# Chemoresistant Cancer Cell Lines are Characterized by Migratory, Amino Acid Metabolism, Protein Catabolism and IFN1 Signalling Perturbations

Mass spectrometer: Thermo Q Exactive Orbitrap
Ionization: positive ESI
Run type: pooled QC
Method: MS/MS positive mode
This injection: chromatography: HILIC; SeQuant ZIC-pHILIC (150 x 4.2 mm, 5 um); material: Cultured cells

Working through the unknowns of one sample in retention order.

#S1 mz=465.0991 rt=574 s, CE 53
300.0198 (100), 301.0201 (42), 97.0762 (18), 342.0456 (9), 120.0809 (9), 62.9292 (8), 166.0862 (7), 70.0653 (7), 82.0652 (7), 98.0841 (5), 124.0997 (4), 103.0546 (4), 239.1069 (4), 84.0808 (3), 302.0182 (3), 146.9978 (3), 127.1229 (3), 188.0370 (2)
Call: Fragments with one fitting formula: 120.0809 C8H10N+, 97.0762 C5H9N2+, 82.0652 C5H8N+, 70.0653 C4H8N+. No formula scored well. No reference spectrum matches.

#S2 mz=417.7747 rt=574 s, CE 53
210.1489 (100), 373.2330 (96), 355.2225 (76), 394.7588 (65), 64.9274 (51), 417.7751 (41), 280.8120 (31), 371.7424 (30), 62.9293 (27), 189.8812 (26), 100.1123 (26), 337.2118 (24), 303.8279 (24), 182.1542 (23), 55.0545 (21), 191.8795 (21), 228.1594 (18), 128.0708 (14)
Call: Fragments with one fitting formula: 128.0708 C6H10NO2+, 100.1123 C6H14N+, 55.0545 C4H7+. No formula scored well. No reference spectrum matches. The spectrum may be mixed.

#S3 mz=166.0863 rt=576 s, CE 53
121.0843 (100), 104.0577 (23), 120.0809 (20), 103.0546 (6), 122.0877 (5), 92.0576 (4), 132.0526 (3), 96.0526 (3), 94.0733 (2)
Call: Precursor loses CH2O2 to 120.0809. Ion formula C9H12NO2+; adduct and structure open. Much of the strong signal is not assigned to this ion.

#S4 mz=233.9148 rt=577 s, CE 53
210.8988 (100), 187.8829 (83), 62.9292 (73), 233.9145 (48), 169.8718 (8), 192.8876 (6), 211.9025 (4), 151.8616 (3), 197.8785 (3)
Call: Reads as inorganic or metal-containing ion.

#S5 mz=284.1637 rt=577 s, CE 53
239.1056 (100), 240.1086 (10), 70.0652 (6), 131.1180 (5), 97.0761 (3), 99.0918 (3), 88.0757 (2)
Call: Precursor loses C2H7N to 239.1056. Fragments with one fitting formula: 70.0652 C4H8N+. Formula candidates: C10H26N3O4S+ 0.85. If right, neutral C10H25N3O4S, [M+H]+. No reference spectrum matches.

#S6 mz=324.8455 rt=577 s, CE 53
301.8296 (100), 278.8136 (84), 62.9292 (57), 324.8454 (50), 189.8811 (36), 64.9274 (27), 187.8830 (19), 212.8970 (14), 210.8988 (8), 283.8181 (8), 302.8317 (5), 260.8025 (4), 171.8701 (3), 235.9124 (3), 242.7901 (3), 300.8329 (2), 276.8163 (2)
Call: Reads as inorganic or metal-containing ion.

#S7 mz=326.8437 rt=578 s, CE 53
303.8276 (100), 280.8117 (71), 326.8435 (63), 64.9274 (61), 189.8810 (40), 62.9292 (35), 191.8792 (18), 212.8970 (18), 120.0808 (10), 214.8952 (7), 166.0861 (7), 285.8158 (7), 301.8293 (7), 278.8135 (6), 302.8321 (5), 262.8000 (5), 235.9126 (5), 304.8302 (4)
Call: Reads as inorganic or metal-containing ion.

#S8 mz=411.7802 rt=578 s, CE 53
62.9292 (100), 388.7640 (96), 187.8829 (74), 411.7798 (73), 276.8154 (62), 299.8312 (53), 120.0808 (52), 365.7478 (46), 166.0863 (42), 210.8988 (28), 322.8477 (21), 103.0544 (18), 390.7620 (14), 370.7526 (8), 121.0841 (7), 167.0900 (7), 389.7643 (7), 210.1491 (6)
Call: Reads as inorganic or metal-containing ion.

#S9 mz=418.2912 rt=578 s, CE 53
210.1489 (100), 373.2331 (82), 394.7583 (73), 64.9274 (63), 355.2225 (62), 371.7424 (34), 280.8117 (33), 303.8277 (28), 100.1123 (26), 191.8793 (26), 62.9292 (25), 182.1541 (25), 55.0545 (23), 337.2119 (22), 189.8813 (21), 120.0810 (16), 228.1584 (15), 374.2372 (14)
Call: Precursor loses C2H7N to 373.2331. Fragments with one fitting formula: 120.0810 C8H10N+, 100.1123 C6H14N+, 55.0545 C4H7+. No formula scored well. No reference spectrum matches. The spectrum may be mixed.

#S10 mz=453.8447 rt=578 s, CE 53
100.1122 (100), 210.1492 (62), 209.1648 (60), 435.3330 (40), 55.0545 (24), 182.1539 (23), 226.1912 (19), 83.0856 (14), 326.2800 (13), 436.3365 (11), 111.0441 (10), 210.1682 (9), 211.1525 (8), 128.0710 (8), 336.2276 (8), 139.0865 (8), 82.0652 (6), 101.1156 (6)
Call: Fragments with one fitting formula: 139.0865 C7H11N2O+, 128.0710 C6H10NO2+, 111.0441 C6H7O2+, 100.1122 C6H14N+, 83.0856 C6H11+, 82.0652 C5H8N+, 55.0545 C4H7+. No formula scored well. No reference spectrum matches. The spectrum may be mixed.

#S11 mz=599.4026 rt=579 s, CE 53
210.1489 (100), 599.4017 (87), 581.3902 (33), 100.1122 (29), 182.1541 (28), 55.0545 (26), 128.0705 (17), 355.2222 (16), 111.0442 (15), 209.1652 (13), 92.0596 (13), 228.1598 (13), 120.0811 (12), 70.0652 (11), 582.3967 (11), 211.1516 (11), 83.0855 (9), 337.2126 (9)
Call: Fragments with one fitting formula: 128.0705 C6H10NO2+, 120.0811 C8H10N+, 111.0442 C6H7O2+, 100.1122 C6H14N+, 83.0855 C6H11+, 70.0652 C4H8N+, 55.0545 C4H7+. Formula candidates: C30H55N4O8+ 0.51. If right, neutral C30H54N4O8, [M+H]+. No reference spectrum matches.

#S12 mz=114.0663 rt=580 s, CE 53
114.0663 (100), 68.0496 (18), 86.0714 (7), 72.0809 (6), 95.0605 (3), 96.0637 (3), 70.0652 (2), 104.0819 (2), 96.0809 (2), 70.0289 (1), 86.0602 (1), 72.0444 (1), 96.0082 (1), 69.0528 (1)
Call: Precursor loses CO to 86.0714. Peaks explained: 86.0714 C3H8N3+, 72.0444 C3H6NO+, 70.0289 C3H4NO+. Ion formula C4H8N3O+; adduct and structure open.

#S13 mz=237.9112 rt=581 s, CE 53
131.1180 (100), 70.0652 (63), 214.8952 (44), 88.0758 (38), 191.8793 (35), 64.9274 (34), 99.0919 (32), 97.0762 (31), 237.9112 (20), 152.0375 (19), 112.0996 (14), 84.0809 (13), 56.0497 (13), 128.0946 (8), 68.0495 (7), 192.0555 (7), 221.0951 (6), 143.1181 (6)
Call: No formula scored well. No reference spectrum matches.

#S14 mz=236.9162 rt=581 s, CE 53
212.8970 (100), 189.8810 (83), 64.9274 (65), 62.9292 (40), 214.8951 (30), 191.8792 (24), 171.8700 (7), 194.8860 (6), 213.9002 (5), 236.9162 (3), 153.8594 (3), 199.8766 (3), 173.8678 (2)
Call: Reads as inorganic or metal-containing ion.

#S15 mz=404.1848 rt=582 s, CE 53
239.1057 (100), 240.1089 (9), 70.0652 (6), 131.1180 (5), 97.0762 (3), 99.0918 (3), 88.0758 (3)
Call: Formula candidates: C17H30N3O6S+ 0.84; C19H27N5O3P+ 0.14. If right, neutral C17H29N3O6S, [M+H]+. If C17H30N3O6S+: main product ions: 239.1057 C8H19N2O4S+, 70.0652 C4H8N+. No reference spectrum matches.

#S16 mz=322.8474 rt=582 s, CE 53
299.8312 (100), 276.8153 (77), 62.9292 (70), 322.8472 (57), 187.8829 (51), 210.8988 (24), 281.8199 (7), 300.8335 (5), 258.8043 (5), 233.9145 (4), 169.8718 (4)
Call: Reads as inorganic or metal-containing ion.

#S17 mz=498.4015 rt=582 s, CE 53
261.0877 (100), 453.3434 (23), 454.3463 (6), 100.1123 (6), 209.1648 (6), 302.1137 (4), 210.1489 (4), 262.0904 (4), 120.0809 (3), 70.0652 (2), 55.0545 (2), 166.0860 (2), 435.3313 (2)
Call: Fragments with one fitting formula: 100.1123 C6H14N+. No formula scored well. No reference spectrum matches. The spectrum may be mixed.

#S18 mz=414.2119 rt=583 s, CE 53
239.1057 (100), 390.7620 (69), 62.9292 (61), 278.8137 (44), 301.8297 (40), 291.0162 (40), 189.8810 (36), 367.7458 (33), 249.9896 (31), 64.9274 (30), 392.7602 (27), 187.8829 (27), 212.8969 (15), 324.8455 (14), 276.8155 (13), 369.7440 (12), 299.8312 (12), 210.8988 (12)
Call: No formula scored well. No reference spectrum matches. The spectrum may be mixed.

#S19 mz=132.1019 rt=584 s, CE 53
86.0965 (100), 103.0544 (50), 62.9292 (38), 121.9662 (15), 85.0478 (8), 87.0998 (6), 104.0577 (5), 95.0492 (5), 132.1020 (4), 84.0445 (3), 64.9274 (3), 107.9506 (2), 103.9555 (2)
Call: Precursor loses CH2O2 to 86.0965. C6H14NO2+; most likely C6H13NO2 as [M+H]+. No structure assigned. Much of the strong signal is not assigned to this ion.

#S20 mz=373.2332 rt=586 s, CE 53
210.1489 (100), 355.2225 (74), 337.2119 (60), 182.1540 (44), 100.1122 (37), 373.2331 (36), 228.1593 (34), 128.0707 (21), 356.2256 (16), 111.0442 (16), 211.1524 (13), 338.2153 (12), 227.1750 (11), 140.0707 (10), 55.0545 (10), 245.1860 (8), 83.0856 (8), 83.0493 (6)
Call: Precursor loses H2O to 355.2225, 2 H2O to 337.2119, C6H10O4 to 227.1750. Likely O=C(O)CCCCC(=O)NCCCCCCNC(=O)CCCCC(=O)O (C18H32N2O6, [M+H]+).
Chance of each structure for C18H32N2O6 [M+H]+: 76% O=C(O)CCCCC(=O)NCCCCCCNC(=O)CCCCC(=O)O | 24% none of these

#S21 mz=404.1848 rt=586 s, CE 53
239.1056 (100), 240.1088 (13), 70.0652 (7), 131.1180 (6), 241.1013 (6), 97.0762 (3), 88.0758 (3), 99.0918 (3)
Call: Formula candidates: C17H30N3O6S+ 0.86; C19H27N5O3P+ 0.13. If right, neutral C17H29N3O6S, [M+H]+. If C17H30N3O6S+: assigned ions: 241.1013 C11H17N2O2S+, 131.1180 C6H15N2O+, 70.0652 C4H8N+. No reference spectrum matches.

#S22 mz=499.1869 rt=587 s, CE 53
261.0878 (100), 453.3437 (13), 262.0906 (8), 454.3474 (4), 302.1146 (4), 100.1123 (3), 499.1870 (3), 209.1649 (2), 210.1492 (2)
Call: Best ion formula, uncertain: C16H36N4NaO8S2+.

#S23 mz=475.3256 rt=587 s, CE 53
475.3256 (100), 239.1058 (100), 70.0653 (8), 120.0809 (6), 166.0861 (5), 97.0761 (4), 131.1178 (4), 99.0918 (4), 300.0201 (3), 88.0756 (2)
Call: Fragments with one fitting formula: 120.0809 C8H10N+, 70.0653 C4H8N+. No formula scored well. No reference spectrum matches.

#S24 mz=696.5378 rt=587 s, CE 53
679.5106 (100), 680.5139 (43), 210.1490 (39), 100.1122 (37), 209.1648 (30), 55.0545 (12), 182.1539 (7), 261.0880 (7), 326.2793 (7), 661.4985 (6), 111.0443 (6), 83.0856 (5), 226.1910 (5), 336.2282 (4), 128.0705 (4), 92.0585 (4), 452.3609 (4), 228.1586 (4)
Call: Precursor loses NH3 to 679.5106. [M+NH4]+ of C36H66N6O6; a weak lead is O=C1CCCCC(=O)NCCCCCCNC(=O)CCCCC(=O)NCCCCCCNC(=O)CCCCC(=O)NCCCCCCN1 or something close to it.
Chance of each structure for C36H66N6O6 [M+NH4]+: 36% O=C1CCCCC(=O)NCCCCCCNC(=O)CCCCC(=O)NCCCCCCNC(=O)CCCCC(=O)NCCCCCCN1 | 64% none of these

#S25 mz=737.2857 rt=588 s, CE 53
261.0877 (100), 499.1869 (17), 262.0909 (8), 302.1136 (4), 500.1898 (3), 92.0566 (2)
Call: Formula candidates: C26H50N4O18P+ 0.25. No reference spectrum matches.
